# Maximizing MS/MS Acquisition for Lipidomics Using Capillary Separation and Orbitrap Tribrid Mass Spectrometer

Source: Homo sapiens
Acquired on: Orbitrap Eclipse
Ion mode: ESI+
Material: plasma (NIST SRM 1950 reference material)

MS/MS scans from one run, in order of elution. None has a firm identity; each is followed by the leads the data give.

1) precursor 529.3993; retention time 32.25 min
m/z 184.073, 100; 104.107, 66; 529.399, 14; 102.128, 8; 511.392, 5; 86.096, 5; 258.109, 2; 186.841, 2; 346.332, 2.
Formula candidates: C32H53N2O4+, score 0.90. Under C32H53N2O4+: fragment formulas: 104.107 C5H14NO+, 102.128 C6H16N+, 86.096 C5H12N+.

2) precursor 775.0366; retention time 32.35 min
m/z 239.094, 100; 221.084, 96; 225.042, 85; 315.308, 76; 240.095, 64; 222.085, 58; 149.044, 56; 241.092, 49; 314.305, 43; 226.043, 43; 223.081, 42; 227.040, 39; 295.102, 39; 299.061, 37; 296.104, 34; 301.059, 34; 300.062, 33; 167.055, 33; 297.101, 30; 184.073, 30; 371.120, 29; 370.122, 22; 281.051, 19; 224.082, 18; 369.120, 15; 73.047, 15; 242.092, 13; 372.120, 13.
Small ions: 149.044 C5H9O5+.

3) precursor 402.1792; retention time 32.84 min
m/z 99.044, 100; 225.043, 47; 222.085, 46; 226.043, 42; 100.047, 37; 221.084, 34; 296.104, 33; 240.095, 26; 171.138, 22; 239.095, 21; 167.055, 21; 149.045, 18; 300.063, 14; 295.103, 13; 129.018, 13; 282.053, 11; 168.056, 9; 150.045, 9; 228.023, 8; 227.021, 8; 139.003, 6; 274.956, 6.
Small ions: 171.138 C10H19O2+, 129.018 C5H5O4+, 99.044 C5H7O2+.

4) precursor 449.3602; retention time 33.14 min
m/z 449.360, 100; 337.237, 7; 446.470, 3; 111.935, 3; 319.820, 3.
Ion formula C26H50NaO4+; adduct and structure open. This ion alone may not settle the call.

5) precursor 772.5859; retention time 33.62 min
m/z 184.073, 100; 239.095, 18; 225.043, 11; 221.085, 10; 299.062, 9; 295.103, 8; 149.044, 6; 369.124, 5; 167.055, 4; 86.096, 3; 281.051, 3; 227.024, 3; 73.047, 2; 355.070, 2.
Tentative composition C43H83NO8P+. (p = 0.61).
Assigned peaks: m/z 149.044 C5H9O5+; m/z 184.073 C5H15NO4P+

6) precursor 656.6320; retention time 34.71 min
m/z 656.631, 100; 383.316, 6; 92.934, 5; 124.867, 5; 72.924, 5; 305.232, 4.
Tentative composition C42H83NNaO2+. This ion alone may not settle the call.

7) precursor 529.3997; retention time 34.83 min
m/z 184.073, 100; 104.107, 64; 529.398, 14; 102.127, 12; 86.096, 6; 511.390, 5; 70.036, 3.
Formula candidates: C32H53N2O4+, score 0.87. Under C32H53N2O4+: fragment formulas: 511.390 C32H51N2O3+, 104.107 C5H14NO+, 102.127 C6H16N+, 86.096 C5H12N+.

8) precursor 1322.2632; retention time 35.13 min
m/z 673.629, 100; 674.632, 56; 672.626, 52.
Tentative composition C84H166N2NaO6+. Much of the strong signal is not assigned to this ion.

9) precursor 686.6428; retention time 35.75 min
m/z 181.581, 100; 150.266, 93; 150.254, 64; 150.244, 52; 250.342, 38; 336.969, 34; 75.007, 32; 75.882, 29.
Ion formula C43H85NNaO3+; adduct and structure open. This ion alone may not settle the call. Much of the strong signal is not assigned to this ion.

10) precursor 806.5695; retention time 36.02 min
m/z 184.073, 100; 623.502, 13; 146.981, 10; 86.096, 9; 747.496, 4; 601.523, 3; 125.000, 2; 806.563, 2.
Tentative composition C44H82NNaO8P+. Class: Glycerophospholipids. (p = 0.60).
Assigned peaks: m/z 86.096 C5H12N+; m/z 146.981 C2H5NaO4P+; m/z 623.502 C41H67O4+ (C3H15NNaO4P lost); m/z 806.563 C44H82NNaO8P+ precursor

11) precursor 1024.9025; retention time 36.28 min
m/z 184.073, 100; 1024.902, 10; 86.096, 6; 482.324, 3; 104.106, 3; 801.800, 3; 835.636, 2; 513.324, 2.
Tentatively the lipid PC O-54:2 (C62H122NO7P, [M+H]+). (p = 0.61).
Assigned peaks: m/z 86.096 C5H12N+; m/z 184.073 C5H15NO4P+; m/z 1024.902 C62H123NO7P+ precursor

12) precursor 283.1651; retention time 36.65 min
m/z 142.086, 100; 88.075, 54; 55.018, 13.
Tentative composition C14H23N2O4+. (p = 0.74).
Assigned peaks: m/z 55.018 C3H3O+; m/z 88.075 C4H10NO+ (C10H13NO3 lost); m/z 142.086 C7H12NO2+ (C7H11NO2 lost)

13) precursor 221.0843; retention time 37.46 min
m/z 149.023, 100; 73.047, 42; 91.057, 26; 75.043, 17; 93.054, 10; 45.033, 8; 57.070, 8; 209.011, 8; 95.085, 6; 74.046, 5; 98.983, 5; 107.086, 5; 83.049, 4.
Small ions: 95.085 C7H11+, 93.054 C3H9O3+, 75.043 C3H7O2+, 57.070 C4H9+, 45.033 C2H5O+.

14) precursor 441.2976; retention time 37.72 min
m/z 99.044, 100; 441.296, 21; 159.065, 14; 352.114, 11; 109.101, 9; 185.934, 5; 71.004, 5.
Small ions: 159.065 C7H11O4+, 109.101 C8H13+, 99.044 C5H7O2+. Formula candidates: C21H46O7P+, score 0.40.

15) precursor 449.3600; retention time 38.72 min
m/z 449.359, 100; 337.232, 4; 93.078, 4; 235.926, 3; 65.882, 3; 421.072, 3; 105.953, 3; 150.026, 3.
Ion formula C26H50NaO4+; adduct and structure open. This ion alone may not settle the call.

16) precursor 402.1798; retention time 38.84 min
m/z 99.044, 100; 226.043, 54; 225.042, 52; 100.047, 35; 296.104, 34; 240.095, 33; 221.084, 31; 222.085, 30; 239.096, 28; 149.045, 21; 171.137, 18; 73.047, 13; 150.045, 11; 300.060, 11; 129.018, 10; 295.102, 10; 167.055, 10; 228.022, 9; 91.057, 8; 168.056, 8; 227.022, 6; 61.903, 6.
Small ions: 171.137 C10H19O2+, 129.018 C5H5O4+, 99.044 C5H7O2+.

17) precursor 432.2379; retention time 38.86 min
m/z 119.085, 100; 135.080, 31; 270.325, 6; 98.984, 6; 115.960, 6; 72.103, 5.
Tentative composition C24H34NO6+. (p = 0.71).
Assigned peaks: m/z 119.085 C9H11+; m/z 135.080 C9H11O+

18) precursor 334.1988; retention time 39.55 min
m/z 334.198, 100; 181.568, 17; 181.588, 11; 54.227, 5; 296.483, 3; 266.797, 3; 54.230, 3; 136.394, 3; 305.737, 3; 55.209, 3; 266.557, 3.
Tentative composition C17H29NNaO4+. This ion alone may not settle the call.

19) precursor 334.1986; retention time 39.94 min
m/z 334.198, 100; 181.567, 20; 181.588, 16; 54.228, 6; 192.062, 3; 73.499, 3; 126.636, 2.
Tentative composition C17H29NNaO4+. This ion alone may not settle the call.
